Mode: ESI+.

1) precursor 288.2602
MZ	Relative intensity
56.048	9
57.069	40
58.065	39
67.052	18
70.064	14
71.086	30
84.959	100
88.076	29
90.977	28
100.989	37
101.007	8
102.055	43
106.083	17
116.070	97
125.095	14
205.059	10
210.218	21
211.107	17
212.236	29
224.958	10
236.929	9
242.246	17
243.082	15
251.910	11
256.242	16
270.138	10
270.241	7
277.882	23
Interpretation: Unassigned. Eluted at 14.0 min.

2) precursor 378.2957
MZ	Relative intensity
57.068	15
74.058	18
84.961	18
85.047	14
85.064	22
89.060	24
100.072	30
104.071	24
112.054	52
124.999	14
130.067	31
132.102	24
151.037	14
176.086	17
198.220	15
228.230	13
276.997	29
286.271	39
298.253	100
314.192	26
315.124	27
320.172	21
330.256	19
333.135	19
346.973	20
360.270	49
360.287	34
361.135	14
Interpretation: Not annotated. Eluted at 14.0 min.

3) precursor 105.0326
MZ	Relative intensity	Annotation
51.024	16	C4H3+ (loss of C3H2O)
58.969	4
72.982	6
77.038	100	C6H5+ (loss of CO)
105.033	21	C7H5O+ precursor
Interpretation: Tentative composition C7H5O+. Possibly formed in the source. Eluted at 14.2 min.

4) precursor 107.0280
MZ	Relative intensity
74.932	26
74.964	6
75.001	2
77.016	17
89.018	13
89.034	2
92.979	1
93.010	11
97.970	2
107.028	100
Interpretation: Precursor loses H2O to 89.018, CH2O to 77.016. Eluted at 14.6 min.

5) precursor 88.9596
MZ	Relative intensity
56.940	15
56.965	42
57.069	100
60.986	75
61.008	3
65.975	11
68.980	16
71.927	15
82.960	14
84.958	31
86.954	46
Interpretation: Likely inorganic or metal-containing ion. Eluted at 14.2 min.

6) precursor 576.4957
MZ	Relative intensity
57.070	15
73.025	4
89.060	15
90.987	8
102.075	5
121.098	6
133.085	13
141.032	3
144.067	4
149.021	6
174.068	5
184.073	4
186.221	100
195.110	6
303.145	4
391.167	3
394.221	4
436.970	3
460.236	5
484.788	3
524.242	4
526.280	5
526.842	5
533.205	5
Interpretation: Unknown. Eluted at 14.1 min.

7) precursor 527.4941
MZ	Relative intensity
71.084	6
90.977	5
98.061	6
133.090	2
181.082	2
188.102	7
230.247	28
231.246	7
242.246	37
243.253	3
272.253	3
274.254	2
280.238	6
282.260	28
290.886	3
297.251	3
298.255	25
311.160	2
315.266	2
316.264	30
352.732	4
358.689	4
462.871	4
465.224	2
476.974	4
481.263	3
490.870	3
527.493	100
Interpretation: Unassigned. Eluted at 14.0 min.

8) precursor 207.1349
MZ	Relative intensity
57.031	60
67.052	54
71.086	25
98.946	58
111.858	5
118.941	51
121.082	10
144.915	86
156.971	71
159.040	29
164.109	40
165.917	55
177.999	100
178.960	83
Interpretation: Composition C11H20NaO2+; not identified further. This ion alone may not settle the call. Much of the strong signal is not assigned to this ion. Eluted at 14.7 min.

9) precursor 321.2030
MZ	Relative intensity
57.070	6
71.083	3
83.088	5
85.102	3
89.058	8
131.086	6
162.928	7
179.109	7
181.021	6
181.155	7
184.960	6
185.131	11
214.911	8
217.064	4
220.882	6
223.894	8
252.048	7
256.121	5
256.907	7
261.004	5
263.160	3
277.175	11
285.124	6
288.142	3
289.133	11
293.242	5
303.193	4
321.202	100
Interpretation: Precursor loses H2O to 303.193. Eluted at 14.5 min.

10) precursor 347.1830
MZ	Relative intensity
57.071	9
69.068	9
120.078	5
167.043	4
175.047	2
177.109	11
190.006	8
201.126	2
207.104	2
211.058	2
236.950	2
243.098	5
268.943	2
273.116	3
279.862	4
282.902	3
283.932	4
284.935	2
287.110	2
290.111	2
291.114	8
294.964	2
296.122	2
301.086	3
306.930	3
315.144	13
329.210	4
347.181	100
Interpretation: Tentative composition C18H28NaO5+. This ion alone may not settle the call. Eluted at 14.6 min.

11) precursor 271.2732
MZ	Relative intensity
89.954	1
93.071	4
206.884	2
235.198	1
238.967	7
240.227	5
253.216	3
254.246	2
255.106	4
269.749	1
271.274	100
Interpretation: Precursor loses NH3 to 254.246. Eluted at 14.0 min.

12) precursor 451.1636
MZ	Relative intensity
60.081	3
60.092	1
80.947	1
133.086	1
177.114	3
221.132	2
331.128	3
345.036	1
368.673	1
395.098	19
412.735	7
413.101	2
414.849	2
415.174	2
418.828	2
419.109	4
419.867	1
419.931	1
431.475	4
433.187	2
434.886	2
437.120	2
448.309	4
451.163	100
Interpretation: Precursor loses C4H8 to 395.098. Eluted at 14.8 min.

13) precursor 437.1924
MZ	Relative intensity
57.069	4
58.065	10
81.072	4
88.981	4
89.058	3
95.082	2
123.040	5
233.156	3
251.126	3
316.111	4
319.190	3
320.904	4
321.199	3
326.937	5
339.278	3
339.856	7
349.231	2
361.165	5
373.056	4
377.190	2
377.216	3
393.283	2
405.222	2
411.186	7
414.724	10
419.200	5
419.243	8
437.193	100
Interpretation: Not annotated. Eluted at 14.0 min.

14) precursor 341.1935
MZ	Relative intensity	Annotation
55.053	3
57.031	8
84.959	3
101.059	18	C5H9O2+
107.049	28	C7H7O+
107.085	3
116.076	5
119.069	12	C5H11O3+
149.060	44	C9H9O2+
151.071	3
160.047	6
161.078	4
163.113	11
177.125	5	C12H17O+
193.031	4
205.122	7	C13H17O2+
219.208	3
258.926	4
267.087	8
267.122	100	C14H19O5+ (loss of C4H10O)
274.894	4
277.070	5
294.990	6
296.865	3
309.152	6
309.177	4
323.182	10	C18H27O5+ (loss of H2O)
323.226	3
Interpretation: C18H29O6+; most likely C18H28O6 as [M+H]+. No structure assigned. Likely class: Benzene and substituted derivatives. This scan alone may not settle the call. Eluted at 14.5 min.
Ranked candidates for C18H28O6 [M+H]+: 0.17 CC(C)(C)c1cc(CCC(=O)OCC(CO)(CO)CO)ccc1O (in silico) | 0.83 none of these

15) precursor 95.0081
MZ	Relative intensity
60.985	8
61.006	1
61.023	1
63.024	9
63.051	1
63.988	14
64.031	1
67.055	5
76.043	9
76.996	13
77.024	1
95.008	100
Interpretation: Precursor loses H2O to 76.996. Eluted at 14.3 min.

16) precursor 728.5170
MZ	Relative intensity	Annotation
55.053	11	C4H7+
67.016	13
73.025	17
85.103	20
86.096	56	C5H12N+
87.045	23	C4H7O2+
115.083	26
121.102	10	C9H13+
146.086	12
146.983	100
161.095	12	C11H13O+
184.072	13
196.119	18	C7H18NO5+
200.098	16
214.251	10	C14H32N+
259.100	11
265.166	17
284.140	14
337.200	11
353.083	13
388.156	13
519.286	15
545.452	71
625.912	28
669.439	91	C35H67NaO8P+ (loss of C3H9N)
693.138	11
722.014	15
728.515	78	C38H76NNaO8P+ precursor
Interpretation: Tentative composition C38H76NNaO8P+. Eluted at 14.1 min.

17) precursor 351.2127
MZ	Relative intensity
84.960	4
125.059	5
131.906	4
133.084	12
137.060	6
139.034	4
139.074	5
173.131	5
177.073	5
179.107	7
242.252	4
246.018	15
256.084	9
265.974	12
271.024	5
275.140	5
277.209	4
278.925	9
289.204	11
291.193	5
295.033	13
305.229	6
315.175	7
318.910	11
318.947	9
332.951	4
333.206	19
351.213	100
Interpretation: Precursor loses C2H2O3 to 277.209. Eluted at 14.1 min.

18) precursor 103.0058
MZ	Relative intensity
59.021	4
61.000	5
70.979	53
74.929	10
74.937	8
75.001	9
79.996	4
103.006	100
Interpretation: Likely inorganic or metal-containing ion. Eluted at 14.8 min.

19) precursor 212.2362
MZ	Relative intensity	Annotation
55.054	5	C4H7+
57.069	6	C4H9+
58.042	11
58.065	100	C3H8N+
71.049	3
71.087	5	C5H11+
84.958	8
98.974	7
135.911	4
159.984	4
184.066	6
194.161	4
194.907	3
212.237	40	C14H30N+ precursor
Interpretation: C14H30N+; most likely C14H29N as [M+H]+. No structure assigned. Eluted at 14.5 min.

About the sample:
Species: Mus musculus
MS platform: 6545 Q-TOF LC/MS
Preparation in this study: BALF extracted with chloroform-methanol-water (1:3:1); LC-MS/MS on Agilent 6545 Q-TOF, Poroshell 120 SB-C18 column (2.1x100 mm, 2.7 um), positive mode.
Sample: treatment: LPS ARDS plus IL10 engineered EVs; health: ARDS model; material: bronchoalveolar lavage fluid; latitude and longitude as deposited: 40.00 N, 83.02 W; extract: chloroform-methanol-water (1:3:1)
Study: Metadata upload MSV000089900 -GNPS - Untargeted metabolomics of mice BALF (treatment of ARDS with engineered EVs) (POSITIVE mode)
